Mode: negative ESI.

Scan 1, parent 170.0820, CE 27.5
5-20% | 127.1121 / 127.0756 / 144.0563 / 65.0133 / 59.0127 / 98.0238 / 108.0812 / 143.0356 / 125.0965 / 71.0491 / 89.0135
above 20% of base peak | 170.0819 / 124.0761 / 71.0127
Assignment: Neutral losses: HNCO to 127.0756, CH2O2 to 124.0761.

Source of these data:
Study organism: Solidago canadensis
MS platform: Q Exactive
Title: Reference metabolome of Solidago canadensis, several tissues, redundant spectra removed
